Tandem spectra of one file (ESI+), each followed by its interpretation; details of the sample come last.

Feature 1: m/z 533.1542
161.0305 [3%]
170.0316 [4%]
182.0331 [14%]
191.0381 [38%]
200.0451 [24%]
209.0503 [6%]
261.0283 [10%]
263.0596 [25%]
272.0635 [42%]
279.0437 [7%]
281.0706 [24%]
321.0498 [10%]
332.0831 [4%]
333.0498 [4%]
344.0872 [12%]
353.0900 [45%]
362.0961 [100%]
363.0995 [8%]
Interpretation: Tentative formulas, best first: C20H29N4O11S+ 0.14. Losses from the precursor: C6H12O6 to 353.0900. RT 0.4 min.

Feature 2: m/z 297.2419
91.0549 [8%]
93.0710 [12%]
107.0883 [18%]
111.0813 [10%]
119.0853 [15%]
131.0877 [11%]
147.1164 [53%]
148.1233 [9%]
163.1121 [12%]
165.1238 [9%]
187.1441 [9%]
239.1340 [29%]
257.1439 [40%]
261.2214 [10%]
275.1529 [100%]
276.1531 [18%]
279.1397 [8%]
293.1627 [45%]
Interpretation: Best ion formula, uncertain: C18H33O3+. Some main peaks are unassigned, so the spectrum may be mixed. RT 7.0 min.

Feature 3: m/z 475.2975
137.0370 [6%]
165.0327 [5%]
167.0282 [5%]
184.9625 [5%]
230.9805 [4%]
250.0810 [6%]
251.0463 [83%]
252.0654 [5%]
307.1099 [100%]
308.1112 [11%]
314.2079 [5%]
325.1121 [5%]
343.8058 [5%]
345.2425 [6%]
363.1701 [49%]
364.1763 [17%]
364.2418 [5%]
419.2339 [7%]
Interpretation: Ion C28H44O4P+, likely [M+H]+ of C28H43O4P; structure open. RT 8.2 min.
Possible structures for C28H43O4P [M+H]+ (probability): bis(2,4-ditert-butylphenyl) hydrogen phosphate, CC(C)(C)c1ccc(OP(=O)(O)Oc2ccc(C(C)(C)C)cc2C(C)(C)C)c(C(C)(C)C)c1 0.30; bis(2,6-ditert-butylphenyl) hydrogen phosphate, CC(C)(C)c1cccc(C(C)(C)C)c1OP(=O)(O)Oc1c(C(C)(C)C)cccc1C(C)(C)C 0.07; CC(C)(C)CC(C)(C)c1ccc(OP(=O)(O)Oc2ccc(C(C)(C)CC(C)(C)C)cc2)cc1 0.04; bis(3,5-ditert-butylphenyl) hydrogen phosphate, CC(C)(C)c1cc(OP(=O)(O)Oc2cc(C(C)(C)C)cc(C(C)(C)C)c2)cc(C(C)(C)C)c1 0.03; none of these 0.56

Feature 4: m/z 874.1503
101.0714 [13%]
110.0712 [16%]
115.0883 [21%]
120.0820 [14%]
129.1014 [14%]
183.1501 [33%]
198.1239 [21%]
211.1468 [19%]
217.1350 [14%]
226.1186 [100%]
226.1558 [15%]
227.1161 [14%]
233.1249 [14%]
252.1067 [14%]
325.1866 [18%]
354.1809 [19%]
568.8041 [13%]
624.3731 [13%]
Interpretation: By mass alone: 110.0712 C5H8N3+, 101.0714 C4H9N2O+. Often a marker: 110.0712 (histidine immonium); isomers are possible. RT 5.1 min.

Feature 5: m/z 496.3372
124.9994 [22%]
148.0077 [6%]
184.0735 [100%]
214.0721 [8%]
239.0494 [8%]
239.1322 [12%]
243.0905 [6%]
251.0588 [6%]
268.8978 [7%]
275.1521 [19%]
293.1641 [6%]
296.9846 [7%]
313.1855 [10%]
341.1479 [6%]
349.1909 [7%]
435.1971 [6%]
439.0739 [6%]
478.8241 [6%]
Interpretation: Composition C24H51NO7P+; not identified further. This scan alone may not settle the call. RT 6.4 min.

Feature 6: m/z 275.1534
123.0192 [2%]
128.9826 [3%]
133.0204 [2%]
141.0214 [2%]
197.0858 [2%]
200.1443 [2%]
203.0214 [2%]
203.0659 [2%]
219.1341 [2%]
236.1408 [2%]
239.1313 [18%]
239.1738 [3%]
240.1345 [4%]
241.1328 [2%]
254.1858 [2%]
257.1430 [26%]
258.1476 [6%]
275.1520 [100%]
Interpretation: Losses from the precursor: H2O to 257.1430, 2 H2O to 239.1313. RT 6.9 min.

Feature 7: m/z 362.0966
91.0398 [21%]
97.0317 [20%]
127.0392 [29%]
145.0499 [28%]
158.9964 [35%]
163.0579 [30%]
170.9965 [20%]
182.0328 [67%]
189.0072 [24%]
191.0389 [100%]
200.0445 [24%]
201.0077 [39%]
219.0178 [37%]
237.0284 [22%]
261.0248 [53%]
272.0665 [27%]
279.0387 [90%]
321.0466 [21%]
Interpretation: Losses from the precursor: C6H10O5 to 200.0445, C6H12O6 to 182.0328. By mass alone: 127.0392 C6H7O3+, 91.0398 C3H7O3+. RT 0.3 min.

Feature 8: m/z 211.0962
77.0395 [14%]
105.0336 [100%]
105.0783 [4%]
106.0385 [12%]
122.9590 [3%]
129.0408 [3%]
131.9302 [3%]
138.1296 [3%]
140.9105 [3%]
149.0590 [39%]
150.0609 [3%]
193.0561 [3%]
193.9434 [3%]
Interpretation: Likely 2-(2-Hydroxyethoxy)ethyl benzoate, O=C(OCCOCCO)c1ccccc1 (C11H14O4, [M+H]+). This scan alone may not settle the call. RT 3.7 min.
Possible structures for C11H14O4 [M+H]+ (probability): 2-(2-Hydroxyethoxy)ethyl benzoate, O=C(OCCOCCO)c1ccccc1 0.71; none of these 0.29

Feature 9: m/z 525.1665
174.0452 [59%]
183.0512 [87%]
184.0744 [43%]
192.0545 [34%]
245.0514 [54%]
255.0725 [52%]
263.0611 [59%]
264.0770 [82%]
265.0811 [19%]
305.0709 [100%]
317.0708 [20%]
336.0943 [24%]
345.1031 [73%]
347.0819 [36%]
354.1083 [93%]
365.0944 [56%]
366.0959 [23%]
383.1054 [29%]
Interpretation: Losses from the precursor: C6H12O6 to 345.1031. RT 0.2 min.

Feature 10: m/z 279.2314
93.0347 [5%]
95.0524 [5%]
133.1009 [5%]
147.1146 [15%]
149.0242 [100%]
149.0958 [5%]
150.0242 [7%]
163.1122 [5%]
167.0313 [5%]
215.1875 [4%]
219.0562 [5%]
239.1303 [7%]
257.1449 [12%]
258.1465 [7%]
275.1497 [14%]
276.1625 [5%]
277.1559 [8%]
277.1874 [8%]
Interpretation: Best ion formula, uncertain: C18H31O2+. This scan alone may not settle the call. Some main peaks are unassigned, so the spectrum may be mixed. RT 7.0 min.

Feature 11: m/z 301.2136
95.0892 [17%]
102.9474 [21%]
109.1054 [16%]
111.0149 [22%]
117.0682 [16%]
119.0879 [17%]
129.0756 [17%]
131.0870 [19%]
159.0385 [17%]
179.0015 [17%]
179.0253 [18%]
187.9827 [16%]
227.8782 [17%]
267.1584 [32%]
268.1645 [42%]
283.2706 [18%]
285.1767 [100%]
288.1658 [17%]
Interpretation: Best ion formula, uncertain: C18H30NaO2+. This scan alone may not settle the call. Some main peaks are unassigned, so the spectrum may be mixed. RT 7.7 min.

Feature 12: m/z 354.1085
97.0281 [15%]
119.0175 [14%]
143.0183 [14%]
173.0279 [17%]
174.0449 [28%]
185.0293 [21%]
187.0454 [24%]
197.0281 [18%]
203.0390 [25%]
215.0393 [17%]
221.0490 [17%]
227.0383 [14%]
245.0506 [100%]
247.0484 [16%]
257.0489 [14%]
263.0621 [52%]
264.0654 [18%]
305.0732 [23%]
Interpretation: Tentative formulas, best first: C16H18F2N3O2S+ 0.86. The first would be C16H17F2N3O2S as [M+H]+. RT 0.2 min.

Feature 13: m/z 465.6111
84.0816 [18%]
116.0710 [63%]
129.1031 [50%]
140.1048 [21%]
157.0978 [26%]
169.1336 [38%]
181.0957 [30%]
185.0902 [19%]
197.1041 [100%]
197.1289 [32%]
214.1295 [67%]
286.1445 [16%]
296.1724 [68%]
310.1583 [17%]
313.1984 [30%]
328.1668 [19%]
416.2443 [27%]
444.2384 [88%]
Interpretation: By mass alone: 169.1336 C9H17N2O+, 129.1031 C6H13N2O+, 116.0710 C5H10NO2+, 84.0816 C5H10N+. Often a marker: 84.0816 (lysine or pipecolate immonium); isomers are possible. RT 3.4 min.

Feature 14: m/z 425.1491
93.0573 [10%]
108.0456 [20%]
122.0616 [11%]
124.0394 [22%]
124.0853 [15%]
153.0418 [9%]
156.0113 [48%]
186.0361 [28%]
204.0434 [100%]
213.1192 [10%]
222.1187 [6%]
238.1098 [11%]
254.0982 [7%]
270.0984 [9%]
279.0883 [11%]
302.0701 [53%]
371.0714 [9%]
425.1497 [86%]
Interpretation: Best ion formula, uncertain: C18H25N4O6S+. RT 2.6 min.
Possible structures for C18H24N4O6S [M+H]+ (probability): Cc1cc(C)nc(NS(=O)(=O)c2ccc(NC3OC(C)C(O)C(O)C3O)cc2)n1 (in silico) 0.15; none of these 0.85

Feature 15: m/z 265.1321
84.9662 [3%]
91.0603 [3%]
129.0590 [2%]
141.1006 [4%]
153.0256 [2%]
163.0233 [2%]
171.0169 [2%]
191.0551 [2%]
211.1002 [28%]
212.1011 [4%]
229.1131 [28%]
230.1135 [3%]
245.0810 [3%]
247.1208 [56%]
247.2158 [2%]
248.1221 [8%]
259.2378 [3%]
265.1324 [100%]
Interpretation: Best ion formula, uncertain: C17H17N2O+. This scan alone may not settle the call. RT 6.1 min.

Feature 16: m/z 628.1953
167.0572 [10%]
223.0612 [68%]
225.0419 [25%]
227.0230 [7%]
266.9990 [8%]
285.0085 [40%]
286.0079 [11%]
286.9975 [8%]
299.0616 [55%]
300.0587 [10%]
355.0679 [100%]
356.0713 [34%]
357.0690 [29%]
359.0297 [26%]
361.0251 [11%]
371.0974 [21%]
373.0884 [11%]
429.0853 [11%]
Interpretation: Likely siloxane background ion. RT 9.1 min.

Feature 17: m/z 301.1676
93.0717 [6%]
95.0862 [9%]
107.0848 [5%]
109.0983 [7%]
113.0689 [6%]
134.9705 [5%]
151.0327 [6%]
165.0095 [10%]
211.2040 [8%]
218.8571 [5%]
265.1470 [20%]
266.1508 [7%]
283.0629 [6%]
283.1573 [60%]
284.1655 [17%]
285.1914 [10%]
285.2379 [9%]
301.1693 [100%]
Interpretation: Losses from the precursor: H2O to 283.1573, 2 H2O to 265.1470. By mass alone: 107.0848 C8H11+, 95.0862 C7H11+. RT 7.2 min.

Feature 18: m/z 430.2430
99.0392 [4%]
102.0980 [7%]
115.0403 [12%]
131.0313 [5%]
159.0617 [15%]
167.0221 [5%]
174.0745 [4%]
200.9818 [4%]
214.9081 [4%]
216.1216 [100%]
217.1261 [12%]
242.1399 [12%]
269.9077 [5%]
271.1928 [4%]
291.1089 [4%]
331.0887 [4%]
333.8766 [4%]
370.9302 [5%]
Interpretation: Best ion formula, uncertain: C21H36NO8+. This scan alone may not settle the call. RT 3.4 min.

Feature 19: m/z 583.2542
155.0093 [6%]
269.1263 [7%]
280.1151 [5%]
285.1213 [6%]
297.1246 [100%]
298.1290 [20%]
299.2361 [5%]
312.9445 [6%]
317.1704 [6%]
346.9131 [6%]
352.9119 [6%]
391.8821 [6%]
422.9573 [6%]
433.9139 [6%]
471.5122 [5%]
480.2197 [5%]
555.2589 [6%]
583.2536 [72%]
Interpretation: Ion C33H35N4O6+, likely [M+H]+ of C33H34N4O6; structure open. RT 5.3 min.

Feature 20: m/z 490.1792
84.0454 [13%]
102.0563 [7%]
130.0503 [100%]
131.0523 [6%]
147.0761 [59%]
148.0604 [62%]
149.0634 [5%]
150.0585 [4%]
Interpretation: Probably not a sample metabolite as such: magnesium adduct ion, MgC17H30N4O11+. RT 0.3 min.

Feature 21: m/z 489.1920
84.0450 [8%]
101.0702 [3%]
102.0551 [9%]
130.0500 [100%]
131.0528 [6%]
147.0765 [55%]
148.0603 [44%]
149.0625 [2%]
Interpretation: By mass alone: 147.0765 C5H11N2O3+, 130.0500 C5H8NO3+, 102.0551 C4H8NO2+, 84.0450 C4H6NO+. RT 0.3 min.

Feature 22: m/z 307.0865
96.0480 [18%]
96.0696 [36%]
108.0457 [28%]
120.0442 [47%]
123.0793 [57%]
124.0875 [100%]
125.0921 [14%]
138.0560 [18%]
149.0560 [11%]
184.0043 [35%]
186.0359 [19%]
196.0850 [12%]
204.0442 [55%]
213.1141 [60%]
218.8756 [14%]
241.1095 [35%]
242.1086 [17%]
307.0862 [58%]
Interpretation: Tentatively Cc1cc(C)nc(NS(=O)(=O)c2ccc(NC=O)cc2)n1 (C13H14N4O3S, [M+H]+). Likely class: Benzene and substituted derivatives. RT 2.6 min.
Possible structures for C13H14N4O3S [M+H]+ (probability): Cc1cc(C)nc(NS(=O)(=O)c2ccc(NC=O)cc2)n1 0.67; none of these 0.33

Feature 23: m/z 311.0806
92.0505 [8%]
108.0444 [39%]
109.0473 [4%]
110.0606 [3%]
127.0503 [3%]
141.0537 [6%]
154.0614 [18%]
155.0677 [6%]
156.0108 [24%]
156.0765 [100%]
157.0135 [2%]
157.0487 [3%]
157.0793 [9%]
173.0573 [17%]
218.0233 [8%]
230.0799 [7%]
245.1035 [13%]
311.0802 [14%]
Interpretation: Likely Sulfadimethoxine, COc1cc(NS(=O)(=O)c2ccc(N)cc2)nc(OC)n1 (C12H14N4O4S, [M+H]+). Likely class: Benzene and substituted derivatives. RT 3.9 min.
Possible structures for C12H14N4O4S [M+H]+ (probability): Sulfadimethoxine, COc1cc(NS(=O)(=O)c2ccc(N)cc2)nc(OC)n1 0.78; sulphamoprine, COc1cc(OC)nc(NS(=O)(=O)c2ccc(N)cc2)n1 0.09; Sulfadoxine, COc1ncnc(NS(=O)(=O)c2ccc(N)cc2)c1OC 0.05; none of these 0.08

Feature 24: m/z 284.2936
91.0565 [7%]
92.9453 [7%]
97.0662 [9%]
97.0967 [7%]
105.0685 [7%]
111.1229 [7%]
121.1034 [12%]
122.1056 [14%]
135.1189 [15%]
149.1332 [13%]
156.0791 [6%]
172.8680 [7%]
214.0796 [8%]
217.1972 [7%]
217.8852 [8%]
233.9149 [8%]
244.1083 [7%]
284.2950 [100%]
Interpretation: Best ion formula, uncertain: C18H38NO+. This scan alone may not settle the call. RT 8.5 min.

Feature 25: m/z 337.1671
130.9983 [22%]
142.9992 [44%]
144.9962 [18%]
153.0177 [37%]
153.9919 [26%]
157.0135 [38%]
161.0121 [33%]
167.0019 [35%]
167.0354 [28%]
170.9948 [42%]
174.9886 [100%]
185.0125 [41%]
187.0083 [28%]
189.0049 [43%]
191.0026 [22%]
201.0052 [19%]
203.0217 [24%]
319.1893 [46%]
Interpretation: Likely metal adduct ion. RT 8.1 min.

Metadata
Organism: Homo sapiens
Mass spectrometer: maXis
Clinical group: healthy
Method: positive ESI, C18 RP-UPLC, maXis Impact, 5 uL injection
Material: breast milk
Extract: methanol-water (4:1)
Keywords: breast milk, GNPS, SEED CMI
